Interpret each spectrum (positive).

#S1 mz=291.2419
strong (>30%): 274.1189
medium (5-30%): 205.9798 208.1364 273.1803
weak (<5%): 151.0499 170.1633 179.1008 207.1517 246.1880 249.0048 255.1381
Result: Composition C18H31N2O+; not identified further. This scan alone may not settle the call. Much of the strong signal is not assigned to this ion. RT 12.1 min.

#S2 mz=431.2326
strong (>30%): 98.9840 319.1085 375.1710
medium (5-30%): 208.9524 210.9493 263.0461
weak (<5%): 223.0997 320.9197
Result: Neutral losses: C4H8 to 375.1710. Tentative formulas, best first: C25H36O4P+ (69% of fragment height). RT 13.4 min.

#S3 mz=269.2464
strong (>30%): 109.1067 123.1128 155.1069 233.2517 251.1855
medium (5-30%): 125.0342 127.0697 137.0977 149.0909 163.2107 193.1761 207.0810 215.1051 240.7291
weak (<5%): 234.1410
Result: Composition C17H33O2+; not identified further. This scan alone may not settle the call. Much of the strong signal is not assigned to this ion. RT 12.9 min.

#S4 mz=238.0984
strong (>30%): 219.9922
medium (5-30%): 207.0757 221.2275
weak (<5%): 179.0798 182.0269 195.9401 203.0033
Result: Composition C13H17ClNO+; not identified further. This scan alone may not settle the call. Much of the strong signal is not assigned to this ion. RT 12.1 min.

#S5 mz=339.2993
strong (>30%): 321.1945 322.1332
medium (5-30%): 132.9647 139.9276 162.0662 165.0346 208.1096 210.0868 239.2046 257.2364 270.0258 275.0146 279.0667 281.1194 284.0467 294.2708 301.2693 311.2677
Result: Ion formula probably C20H39N2O2+. This scan alone may not settle the call. Much of the strong signal is not assigned to this ion. RT 11.7 min.

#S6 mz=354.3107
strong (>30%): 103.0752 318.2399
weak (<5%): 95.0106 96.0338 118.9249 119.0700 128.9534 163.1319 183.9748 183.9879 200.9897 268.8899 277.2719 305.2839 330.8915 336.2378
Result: Reads as siloxane background ion. This scan alone may not settle the call. Estimated probability 0.93. RT 12.2 min.

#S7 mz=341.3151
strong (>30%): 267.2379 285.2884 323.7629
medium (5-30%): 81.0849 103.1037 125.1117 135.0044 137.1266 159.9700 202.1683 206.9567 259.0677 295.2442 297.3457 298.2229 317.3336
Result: Ion formula probably C20H41N2O2+. This scan alone may not settle the call. RT 12.6 min.

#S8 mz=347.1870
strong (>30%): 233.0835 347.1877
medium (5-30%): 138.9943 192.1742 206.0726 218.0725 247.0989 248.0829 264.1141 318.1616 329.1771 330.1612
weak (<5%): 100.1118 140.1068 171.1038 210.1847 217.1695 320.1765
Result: C20H28ClN2O+; most likely C20H27ClN2O as [M+H]+. No structure assigned. Estimated probability 0.86. RT 11.8 min.
Peak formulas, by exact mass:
- 347.1877 precursor
- 330.1612 C20H25ClNO+ loss of NH3
- 329.1771 C20H26ClN2+ loss of H2O
- 320.1765 C19H27ClNO+ loss of HCN
- 318.1616 C19H25ClNO+ loss of CH3N
- 264.1141 C15H19ClNO+ loss of C5H9N
- 248.0829 C14H15ClNO+ loss of C6H13N
- 247.0989 C14H16ClN2+
- 233.0835 C13H14ClN2+
- 218.0725 C13H13ClN+
- 217.1695 C14H21N2+
- 210.1847 C13H24NO+
- 206.0726 C12H13ClN+
- 192.1742 C13H22N+
- 171.1038 C12H13N+•
- 140.1068 C8H14NO+
- 138.9943 C7H4ClO+
- 100.1118 C6H14N+

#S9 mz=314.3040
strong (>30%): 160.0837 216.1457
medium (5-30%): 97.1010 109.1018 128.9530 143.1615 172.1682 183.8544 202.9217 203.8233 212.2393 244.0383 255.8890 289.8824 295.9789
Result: Ion formula probably C19H40NO2+. RT 13.0 min.

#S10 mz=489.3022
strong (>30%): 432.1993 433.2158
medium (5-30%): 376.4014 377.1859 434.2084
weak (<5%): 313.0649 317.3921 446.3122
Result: Ion formula probably C29H44O4P+. The selected precursor is its M+2 isotope peak. RT 13.5 min.

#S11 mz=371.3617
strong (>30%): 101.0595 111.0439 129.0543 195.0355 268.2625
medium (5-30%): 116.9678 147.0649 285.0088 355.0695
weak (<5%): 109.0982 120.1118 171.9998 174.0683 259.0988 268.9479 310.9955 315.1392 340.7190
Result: Ion formula probably C22H47N2O2+. RT 12.6 min.

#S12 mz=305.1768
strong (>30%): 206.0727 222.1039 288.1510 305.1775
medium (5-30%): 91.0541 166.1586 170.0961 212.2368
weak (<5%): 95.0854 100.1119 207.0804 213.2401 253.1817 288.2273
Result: C18H26ClN2+; most likely C18H25ClN2 as [M+H]+. No structure assigned. Estimated probability 0.85. RT 11.7 min.
Peak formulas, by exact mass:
- 305.1775 precursor
- 288.1510 C18H23ClN+ loss of NH3
- 222.1039 C13H17ClN+ loss of C5H9N
- 206.0727 C12H13ClN+ loss of C6H13N
- 170.0961 C12H12N+
- 166.1586 C11H20N+
- 91.0541 C7H7+

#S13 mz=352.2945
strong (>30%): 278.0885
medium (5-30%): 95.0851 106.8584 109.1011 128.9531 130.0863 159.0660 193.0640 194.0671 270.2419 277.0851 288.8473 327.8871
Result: Low-mass fragments fit 130.0863 C6H12NO2+, 109.1011 C8H13+, 95.0851 C7H11+. RT 12.5 min.

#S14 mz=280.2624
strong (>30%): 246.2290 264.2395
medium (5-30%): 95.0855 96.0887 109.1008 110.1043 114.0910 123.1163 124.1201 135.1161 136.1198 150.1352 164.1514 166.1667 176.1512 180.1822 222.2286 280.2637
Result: Ion formula probably C18H34NO+. This scan alone may not settle the call. Much of the strong signal is not assigned to this ion. RT 13.0 min.

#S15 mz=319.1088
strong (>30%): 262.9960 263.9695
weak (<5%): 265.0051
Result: Ion formula probably C16H16FN2O4+. This scan alone may not settle the call. Much of the strong signal is not assigned to this ion. RT 13.6 min.

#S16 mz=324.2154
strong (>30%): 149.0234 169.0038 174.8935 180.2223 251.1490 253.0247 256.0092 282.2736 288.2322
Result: Ion formula probably C18H30NO4+. This scan alone may not settle the call. RT 13.1 min.

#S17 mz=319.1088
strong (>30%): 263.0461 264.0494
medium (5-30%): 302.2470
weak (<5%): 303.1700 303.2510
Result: Ion formula probably C16H16FN2O4+. This scan alone may not settle the call. RT 13.6 min.

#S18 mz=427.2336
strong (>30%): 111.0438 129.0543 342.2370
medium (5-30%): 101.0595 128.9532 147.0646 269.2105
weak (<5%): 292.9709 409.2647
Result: Low-mass fragments fit 129.0543 C6H9O3+, 111.0438 C6H7O2+, 101.0595 C5H9O2+. RT 12.7 min.

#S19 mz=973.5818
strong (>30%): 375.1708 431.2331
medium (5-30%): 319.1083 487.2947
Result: Ion formula probably C58H87O8P2+. Estimated probability 0.83. RT 13.7 min.
Ranked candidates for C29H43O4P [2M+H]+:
- CC(C)(C)c1cc2c(c(C(C)(C)C)c1)OP(=O)(O)Oc1c(cc(C(C)(C)C)cc1C(C)(C)C)C2: 0.30
- other: 0.70
Peak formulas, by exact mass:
- 375.1708 C21H28O4P+
- 319.1083 C17H20O4P+

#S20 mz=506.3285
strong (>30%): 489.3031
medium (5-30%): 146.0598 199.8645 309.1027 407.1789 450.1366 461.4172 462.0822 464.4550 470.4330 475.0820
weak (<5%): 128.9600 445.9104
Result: Ion formula probably C29H47NO4P+. The selected precursor is its M+2 isotope peak. RT 13.4 min.

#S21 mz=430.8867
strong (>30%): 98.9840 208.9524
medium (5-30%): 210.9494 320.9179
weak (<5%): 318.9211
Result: Reads as inorganic or metal-containing ion. Estimated probability 0.80. RT 12.4 min.

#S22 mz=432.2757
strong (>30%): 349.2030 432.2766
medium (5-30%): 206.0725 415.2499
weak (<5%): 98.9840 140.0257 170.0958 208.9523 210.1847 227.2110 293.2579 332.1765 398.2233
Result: Neutral losses: NH3 to 415.2499. Tentative formulas, best first: C25H39ClN3O+ (80% of fragment height). Top candidate: [M+H]+ of C25H38ClN3O. Under C25H39ClN3O+: assigned ions: 415.2499 C25H36ClN2O+, 349.2030 C20H30ClN2O+, 293.2579 C18H33N2O+, 227.2110 C13H27N2O+, 210.1847 C13H24NO+, 206.0725 C12H13ClN+, 170.0958 C12H12N+, 140.0257 C7H7ClN+. RT 11.6 min.

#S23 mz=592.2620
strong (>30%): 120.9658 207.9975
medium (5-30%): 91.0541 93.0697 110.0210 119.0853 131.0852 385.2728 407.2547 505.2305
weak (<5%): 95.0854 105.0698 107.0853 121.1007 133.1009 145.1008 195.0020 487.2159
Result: Tentatively the lipid LPS 22:6 (C28H44NO9P, [M+Na]+). Estimated probability 0.50. RT 11.7 min.
Peak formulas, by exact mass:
- 505.2305 C25H39NaO7P+ loss of C3H5NO2
- 385.2728 C25H37O3+
- 207.9975 C3H8NNaO6P+
- 195.0020 C3H9NaO6P+
- 133.1009 C10H13+
- 131.0852 C10H11+
- 119.0853 C9H11+
- 110.0210 C3H5NNaO2+
- 105.0698 C8H9+
- 95.0854 C7H11+
- 93.0697 C7H9+
- 91.0541 C7H7+

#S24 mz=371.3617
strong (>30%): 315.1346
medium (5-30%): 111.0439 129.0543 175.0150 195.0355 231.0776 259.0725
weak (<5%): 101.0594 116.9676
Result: Low-mass fragments fit 129.0543 C6H9O3+, 111.0439 C6H7O2+. RT 11.6 min.

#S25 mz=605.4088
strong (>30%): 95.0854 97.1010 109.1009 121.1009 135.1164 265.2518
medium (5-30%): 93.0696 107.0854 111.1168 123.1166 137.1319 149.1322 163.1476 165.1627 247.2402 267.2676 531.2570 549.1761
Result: Low-mass fragments fit 165.1627 C12H21+, 163.1476 C12H19+, 149.1322 C11H17+, 137.1319 C10H17+, 135.1164 C10H15+, 123.1166 C9H15+, 121.1009 C9H13+, 111.1168 C8H15+, 109.1009 C8H13+, 107.0854 C8H11+, 97.1010 C7H13+, 95.0854 C7H11+, 93.0696 C7H9+. RT 13.6 min.

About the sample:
Sample origin: Mus musculus
Instrument: LTQ Orbitrap Velos
Study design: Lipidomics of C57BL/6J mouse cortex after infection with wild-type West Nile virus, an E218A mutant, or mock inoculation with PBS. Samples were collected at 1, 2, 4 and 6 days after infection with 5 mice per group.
Strain: C57BL/6J
Time: 4 days
Treatment: mock (PBS)
Material: brain cortex
Extract: MPLEx chloroform/methanol, lipid phase
Method: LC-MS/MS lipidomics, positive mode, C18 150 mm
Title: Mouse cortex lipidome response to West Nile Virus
